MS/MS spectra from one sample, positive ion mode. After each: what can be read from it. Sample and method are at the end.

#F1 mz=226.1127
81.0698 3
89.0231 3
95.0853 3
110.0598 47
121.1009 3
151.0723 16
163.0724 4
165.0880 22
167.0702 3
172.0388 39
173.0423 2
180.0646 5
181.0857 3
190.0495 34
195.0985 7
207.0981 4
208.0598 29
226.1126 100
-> Ion formula probably C10H18NaO4+. What was isolated is the M+1 isotope of that ion. Elutes at 99 s.

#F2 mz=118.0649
53.0388 12 = C4H5+ loss of C4H3N
55.0181 1
55.0544 3
57.0339 2
57.0701 5
58.0653 4
59.0493 1
59.0730 2
60.0445 8
72.0443 3
72.0807 15
91.0541 100 = C7H7+ loss of HCN
95.0490 28
100.0755 4
100.1120 1
105.0444 5
115.0539 11
118.0650 83 = C8H8N+ (precursor)
-> Ion formula probably C8H8N+. A better scan would help confirm this. Estimated probability 0.73. Elutes at 101 s.

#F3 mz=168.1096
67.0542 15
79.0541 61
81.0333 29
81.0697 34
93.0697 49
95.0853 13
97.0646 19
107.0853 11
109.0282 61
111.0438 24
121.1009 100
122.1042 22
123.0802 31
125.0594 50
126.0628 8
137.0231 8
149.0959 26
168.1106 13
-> Likely formula C10H14O2 ([M+H]+, ion C10H15O2+). What was isolated is the M+1 isotope of that ion. Estimated probability 0.73. Elutes at 99 s.

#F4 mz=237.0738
69.0334 14 = C4H5O+ loss of C6H9NaO4
69.0699 9 = C5H9+ loss of C5H5NaO5
81.0698 16 = C6H9+ loss of C4H5NaO5
87.0439 10 = C4H7O2+ loss of C6H7NaO3
93.0697 7 = C7H9+ loss of C3H5NaO5
95.0854 10 = C7H11+ loss of C3H3NaO5
107.0853 7 = C8H11+ loss of C2H3NaO5
109.1013 8 = C8H13+ loss of C2HNaO5
121.1009 9
130.0462 8
153.0542 52 = C8H9O3+ loss of C2H5NaO2
177.0537 9 = C10H9O3+ loss of H5NaO2
191.0698 12
196.0963 15
207.0652 8
218.0892 9
219.0638 11
237.0733 100 = C10H14NaO5+ (precursor)
-> Ion formula probably C10H14NaO5+. Estimated probability 0.56. Elutes at 105 s.

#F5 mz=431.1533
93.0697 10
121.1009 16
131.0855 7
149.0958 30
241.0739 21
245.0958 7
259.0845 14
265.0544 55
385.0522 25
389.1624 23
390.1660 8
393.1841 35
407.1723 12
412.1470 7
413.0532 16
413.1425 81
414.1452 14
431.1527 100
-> Losses from the precursor: H2O to 413.1425. Fragments with one fitting formula: 149.0958 C10H13O+, 131.0855 C10H11+, 93.0697 C7H9+. Elutes at 104 s.

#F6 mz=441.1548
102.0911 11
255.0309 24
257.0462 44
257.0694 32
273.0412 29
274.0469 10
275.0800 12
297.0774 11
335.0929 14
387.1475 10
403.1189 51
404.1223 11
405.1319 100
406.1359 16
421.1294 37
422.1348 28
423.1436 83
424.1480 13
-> Losses from the precursor: H2O to 423.1436. Fragments with one fitting formula: 102.0911 C5H12NO+. Elutes at 103 s.

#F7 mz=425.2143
81.0697 5 = C6H9+
121.1008 7
139.0510 3
149.0958 4 = C10H13O+
167.1062 8 = C10H15O2+
185.1168 11 = C10H17O3+
223.0936 100 = C10H16NaO4+
224.0972 16
225.1093 73 = C10H18NaO4+
226.1130 5
241.0743 15
243.0800 3
259.0843 11
389.1618 20
390.1667 5
406.1357 7
407.1747 15
408.1773 3
-> Ion formula probably C20H34NaO8+. Estimated probability 0.51. Elutes at 101 s.

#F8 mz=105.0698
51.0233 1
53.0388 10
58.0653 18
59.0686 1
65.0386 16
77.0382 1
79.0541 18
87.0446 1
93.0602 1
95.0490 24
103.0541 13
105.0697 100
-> The ion is C8H9+. Elutes at 104 s.

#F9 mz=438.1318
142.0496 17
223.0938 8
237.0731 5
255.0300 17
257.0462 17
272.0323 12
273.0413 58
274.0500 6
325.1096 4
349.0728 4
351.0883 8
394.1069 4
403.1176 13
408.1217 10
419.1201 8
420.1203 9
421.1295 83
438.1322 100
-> Losses from the precursor: H2O to 420.1203, CH2O to 408.1217. Candidate ion formulas, none certain: C19H24N3O7S+ (score 0.76, explains 92%). If right, neutral C19H23N3O7S, [M+H]+. If C19H24N3O7S+: fragments: 420.1203 C19H22N3O6S+, 408.1217 C18H22N3O6S+, 351.0883 C17H19O6S+, 349.0728 C17H17O6S+, 325.1096 C16H21O5S+, 272.0323 C9H10N3O5S+, 237.0731 C16H13S+, 142.0496 C6H8NO3+. Elutes at 99 s.

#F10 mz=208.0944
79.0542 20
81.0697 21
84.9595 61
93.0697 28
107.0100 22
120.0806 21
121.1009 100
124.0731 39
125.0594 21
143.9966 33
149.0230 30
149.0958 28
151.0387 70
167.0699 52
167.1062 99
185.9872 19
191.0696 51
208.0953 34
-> Ion formula probably C9H15NNaO3+. Another ion of the same compound would help confirm this. Elutes at 105 s.

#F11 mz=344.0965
81.0334 100 = C5H5O+
81.0697 6 = C6H9+
109.0283 11 = C6H5O2+
121.1009 12
127.0388 32 = C6H7O3+
139.0385 8 = C7H7O3+
144.1015 6
155.0335 23 = C7H7O4+ loss of C7H11NO5
173.0441 8 = C7H9O5+ loss of C7H9NO4
241.0526 6
257.0469 11
267.0313 8
285.0406 25
302.0425 14
303.0511 24
309.0597 10 = C14H13O8+ loss of H2O + NH3
315.0761 7
327.0702 17 = C14H15O9+ loss of NH3
-> Likely formula C14H14O9 ([M+NH4]+, ion C14H18NO9+). Estimated probability 0.72. Elutes at 102 s.

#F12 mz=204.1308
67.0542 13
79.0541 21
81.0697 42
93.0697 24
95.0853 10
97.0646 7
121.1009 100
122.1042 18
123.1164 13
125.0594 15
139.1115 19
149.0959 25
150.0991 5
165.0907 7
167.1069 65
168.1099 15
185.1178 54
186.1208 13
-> Likely formula C10H18O4 ([M+H]+, ion C10H19O4+). What was isolated is the M+1 isotope of that ion. Estimated probability 0.85. Elutes at 98 s.

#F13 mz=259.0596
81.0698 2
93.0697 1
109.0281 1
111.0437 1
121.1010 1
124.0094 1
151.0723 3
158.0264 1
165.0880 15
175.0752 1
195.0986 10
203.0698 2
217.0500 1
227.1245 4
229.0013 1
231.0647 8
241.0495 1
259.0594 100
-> The ion is C14H11O5+. A better scan would help confirm this. Elutes at 102 s.

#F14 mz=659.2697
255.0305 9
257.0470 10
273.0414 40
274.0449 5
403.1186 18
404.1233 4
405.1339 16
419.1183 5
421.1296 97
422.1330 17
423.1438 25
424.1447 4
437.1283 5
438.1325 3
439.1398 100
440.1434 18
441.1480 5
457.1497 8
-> Candidate ion formulas, none certain: C35H39N4O9+ (score 0.34, explains 94%). Elutes at 98 s.

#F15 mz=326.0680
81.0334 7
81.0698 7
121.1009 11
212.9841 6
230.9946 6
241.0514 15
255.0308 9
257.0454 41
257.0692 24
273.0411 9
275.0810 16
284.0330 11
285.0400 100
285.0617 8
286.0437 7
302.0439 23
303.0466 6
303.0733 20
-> Probably not a sample metabolite as such: iron adduct ion, FeC13H20NO5+. Estimated probability 0.72. Elutes at 99 s.

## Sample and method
Organism: Alternaria
Instrument: Q Exactive
Preparation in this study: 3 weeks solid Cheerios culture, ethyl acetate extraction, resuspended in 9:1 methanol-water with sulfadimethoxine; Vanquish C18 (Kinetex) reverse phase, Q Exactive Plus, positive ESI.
Time: 3 weeks
Extract: ethyl acetate
Material: fungal culture extract
Method: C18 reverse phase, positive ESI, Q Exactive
Study: Chemical and Genetic Fungal Diversity
Keywords: LCMS, ALTERNARIA
Accession: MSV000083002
